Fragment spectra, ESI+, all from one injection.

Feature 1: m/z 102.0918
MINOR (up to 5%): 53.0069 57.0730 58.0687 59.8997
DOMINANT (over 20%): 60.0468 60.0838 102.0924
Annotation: Best ion formula, uncertain: C5H12NO+. Much of the strong signal is not assigned to this ion. Observed at 238 s.

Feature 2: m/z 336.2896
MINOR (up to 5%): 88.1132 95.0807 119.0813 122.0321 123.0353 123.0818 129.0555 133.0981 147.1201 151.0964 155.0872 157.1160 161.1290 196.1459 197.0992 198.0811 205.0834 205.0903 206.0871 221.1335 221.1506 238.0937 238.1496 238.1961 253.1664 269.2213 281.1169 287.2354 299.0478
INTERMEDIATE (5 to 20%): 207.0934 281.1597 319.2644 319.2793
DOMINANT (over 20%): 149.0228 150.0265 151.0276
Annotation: Best ion formula, uncertain: C21H38NO2+. Much of the strong signal is not assigned to this ion. Observed at 239 s.

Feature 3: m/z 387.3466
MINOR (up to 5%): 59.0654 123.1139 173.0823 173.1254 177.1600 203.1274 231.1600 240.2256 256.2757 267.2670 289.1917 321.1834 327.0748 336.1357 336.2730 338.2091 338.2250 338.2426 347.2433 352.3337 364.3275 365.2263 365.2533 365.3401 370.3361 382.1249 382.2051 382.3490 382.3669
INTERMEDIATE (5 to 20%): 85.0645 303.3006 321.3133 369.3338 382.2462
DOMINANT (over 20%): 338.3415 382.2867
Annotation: Best ion formula, uncertain: C23H47O4+. Observed at 240 s.

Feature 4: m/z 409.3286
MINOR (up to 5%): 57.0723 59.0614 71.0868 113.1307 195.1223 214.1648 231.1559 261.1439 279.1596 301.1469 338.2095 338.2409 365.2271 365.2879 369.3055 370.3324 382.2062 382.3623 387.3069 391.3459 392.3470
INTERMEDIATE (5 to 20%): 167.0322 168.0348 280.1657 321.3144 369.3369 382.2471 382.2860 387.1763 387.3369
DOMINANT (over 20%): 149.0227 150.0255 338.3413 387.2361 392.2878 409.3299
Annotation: Best ion formula, uncertain: C23H46NaO4+. This ion alone may not settle the call. Observed at 240 s.

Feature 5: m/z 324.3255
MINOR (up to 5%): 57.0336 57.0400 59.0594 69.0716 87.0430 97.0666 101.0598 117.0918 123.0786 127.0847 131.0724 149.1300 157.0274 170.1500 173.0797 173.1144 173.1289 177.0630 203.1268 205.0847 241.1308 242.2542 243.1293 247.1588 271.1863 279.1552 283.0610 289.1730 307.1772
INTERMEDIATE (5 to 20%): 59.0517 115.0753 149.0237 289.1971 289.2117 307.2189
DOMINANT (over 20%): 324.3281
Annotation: By mass alone: 115.0753 C6H11O2+, 101.0598 C5H9O2+, 59.0594 C2H7N2+, 57.0336 C3H5O+. Observed at 241 s.

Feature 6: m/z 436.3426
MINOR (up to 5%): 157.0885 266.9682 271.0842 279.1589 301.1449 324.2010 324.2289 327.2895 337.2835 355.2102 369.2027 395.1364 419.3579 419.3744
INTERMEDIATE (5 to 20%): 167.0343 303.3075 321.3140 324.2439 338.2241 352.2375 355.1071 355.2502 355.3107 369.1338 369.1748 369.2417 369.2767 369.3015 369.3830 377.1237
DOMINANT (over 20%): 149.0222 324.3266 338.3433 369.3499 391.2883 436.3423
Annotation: Best ion formula, uncertain: C26H46NO4+. Observed at 242 s.

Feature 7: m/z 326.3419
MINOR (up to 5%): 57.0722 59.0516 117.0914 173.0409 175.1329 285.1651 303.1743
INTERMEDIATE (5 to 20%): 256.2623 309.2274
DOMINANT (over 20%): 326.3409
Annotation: Ion C21H44NO+, likely [M+H]+ of C21H43NO; structure open. Observed at 244 s.

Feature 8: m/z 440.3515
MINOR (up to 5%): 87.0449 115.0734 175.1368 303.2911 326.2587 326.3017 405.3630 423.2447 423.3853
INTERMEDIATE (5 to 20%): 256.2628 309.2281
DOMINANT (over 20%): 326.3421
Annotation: Formula candidates: C29H46NO2+ (57% of fragment height). Top candidate: [M+H]+ of C29H45NO2. Observed at 244 s.

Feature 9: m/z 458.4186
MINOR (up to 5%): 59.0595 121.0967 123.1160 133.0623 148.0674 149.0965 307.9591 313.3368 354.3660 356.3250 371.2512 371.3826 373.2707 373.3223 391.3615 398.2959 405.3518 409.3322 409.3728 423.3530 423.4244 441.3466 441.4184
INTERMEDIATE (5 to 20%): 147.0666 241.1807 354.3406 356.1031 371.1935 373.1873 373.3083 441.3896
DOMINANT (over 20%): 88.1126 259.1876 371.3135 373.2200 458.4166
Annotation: Best ion formula, uncertain: C27H56NO4+. This scan alone may not settle the call. Observed at 250 s.
Assigned peaks: 241.1807: C14H25O3+; 371.3135: C22H43O4+ loss of C5H13N; 458.4166: C27H56NO4+ (precursor)

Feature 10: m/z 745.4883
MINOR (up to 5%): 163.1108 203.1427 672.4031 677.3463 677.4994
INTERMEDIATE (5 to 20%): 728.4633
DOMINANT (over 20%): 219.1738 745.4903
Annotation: Tentatively CC(C)(C)c1cc(Cn2c(=O)n(Cc3cc(C(C)(C)C)c(O)c(C(C)(C)C)c3)c(=O)n(Cc3cc(C(C)(C)C)c(O)c(C(C)(C)C)c3)c2=O)ccc1O (C44H61N3O6, [M+NH4]+). Likely class: Benzene and substituted derivatives. Observed at 251 s.
Assigned peaks: 163.1108: C11H15O+; 219.1738: C15H23O+; 728.4633: C44H62N3O6+ loss of NH3; 745.4903: C44H65N4O6+ (precursor)
Possible structures for C44H61N3O6 [M+NH4]+ (probability): 0.67 CC(C)(C)c1cc(Cn2c(=O)n(Cc3cc(C(C)(C)C)c(O)c(C(C)(C)C)c3)c(=O)n(Cc3cc(C(C)(C)C)c(O)c(C(C)(C)C)c3)c2=O)ccc1O; 0.33 none of these

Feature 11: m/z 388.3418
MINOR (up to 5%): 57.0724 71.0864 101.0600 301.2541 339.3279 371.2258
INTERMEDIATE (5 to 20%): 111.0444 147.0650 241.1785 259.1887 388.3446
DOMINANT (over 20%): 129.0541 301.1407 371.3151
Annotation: Ion C22H46NO4+, likely [M+NH4]+ of C22H42O4; structure open. Likely class: Fatty Acyls. Observed at 252 s.
Assigned peaks: 111.0444: C6H7O2+; 129.0541: C6H9O3+; 147.0650: C6H11O4+; 259.1887: C14H27O4+; 371.3151: C22H43O4+ loss of NH3; 388.3446: C22H46NO4+ (precursor)
Possible structures for C22H42O4 [M+NH4]+ (probability): 0.47 Di(2-ethylhexyl) adipate, CCCCC(CC)COC(=O)CCCCC(=O)OCC(CC)CCCC; 0.25 Dioctyl adipate, CCCCCCCCOC(=O)CCCCC(=O)OCCCCCCCC; 0.28 none of these

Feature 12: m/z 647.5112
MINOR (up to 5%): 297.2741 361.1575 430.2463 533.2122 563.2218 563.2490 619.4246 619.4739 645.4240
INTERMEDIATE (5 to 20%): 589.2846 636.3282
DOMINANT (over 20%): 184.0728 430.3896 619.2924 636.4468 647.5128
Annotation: Best ion formula, uncertain: C35H72N2O6P+. Much of the strong signal is not assigned to this ion. Observed at 257 s.

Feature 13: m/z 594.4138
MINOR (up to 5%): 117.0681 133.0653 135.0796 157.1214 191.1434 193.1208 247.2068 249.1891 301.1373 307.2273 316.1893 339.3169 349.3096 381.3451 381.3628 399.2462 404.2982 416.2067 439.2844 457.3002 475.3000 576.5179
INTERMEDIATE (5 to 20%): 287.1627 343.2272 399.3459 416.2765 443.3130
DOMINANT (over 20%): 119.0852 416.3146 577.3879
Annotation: Best ion formula, uncertain: C37H56NO5+. Observed at 260 s.
Assigned peaks: 119.0852: C9H11+; 191.1434: C13H19O+; 287.1627: C18H23O3+; 343.2272: C22H31O3+; 399.3459: C24H47O4+; 416.3146: C26H42NO3+; 443.3130: C28H43O4+; 577.3879: C37H53O5+ loss of NH3

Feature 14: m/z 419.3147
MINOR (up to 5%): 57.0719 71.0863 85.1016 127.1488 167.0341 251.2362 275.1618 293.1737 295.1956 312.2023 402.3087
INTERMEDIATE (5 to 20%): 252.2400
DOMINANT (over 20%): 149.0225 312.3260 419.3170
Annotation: Composition C26H43O4+; not identified further. This scan alone may not settle the call. Much of the strong signal is not assigned to this ion. Observed at 264 s.

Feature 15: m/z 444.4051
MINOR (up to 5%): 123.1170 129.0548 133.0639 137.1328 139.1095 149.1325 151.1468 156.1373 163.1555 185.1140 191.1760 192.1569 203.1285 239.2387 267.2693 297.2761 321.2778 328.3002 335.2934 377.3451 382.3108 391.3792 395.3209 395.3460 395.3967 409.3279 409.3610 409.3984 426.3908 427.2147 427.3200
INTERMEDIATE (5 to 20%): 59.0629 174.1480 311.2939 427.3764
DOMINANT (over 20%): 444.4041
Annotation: Best ion formula, uncertain: C26H54NO4+. Likely class: Fatty Acyls. Observed at 267 s.
Assigned peaks: 129.0548: C6H9O3+; 133.0639: C9H9O+; 137.1328: C10H17+; 149.1325: C11H17+; 156.1373: C9H18NO+; 174.1480: C9H20NO2+; 203.1285: C10H19O4+; 267.2693: C18H35O+; 311.2939: C20H39O2+; 427.3764: C26H51O4+ loss of NH3; 444.4041: C26H54NO4+ (precursor)

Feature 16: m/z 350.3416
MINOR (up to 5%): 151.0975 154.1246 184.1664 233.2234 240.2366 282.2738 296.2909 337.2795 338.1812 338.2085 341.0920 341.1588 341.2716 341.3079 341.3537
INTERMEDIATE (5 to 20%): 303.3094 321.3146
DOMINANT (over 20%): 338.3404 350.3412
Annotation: Formula candidates: C23H44NO+ (40% of fragment height). Top candidate: [M+H]+ of C23H43NO. Observed at 270 s.

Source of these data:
Organism: Mus musculus
Sample: time: 1 year old; material: retinal tissue; sex: female; method: QTOF positive mode
Dataset: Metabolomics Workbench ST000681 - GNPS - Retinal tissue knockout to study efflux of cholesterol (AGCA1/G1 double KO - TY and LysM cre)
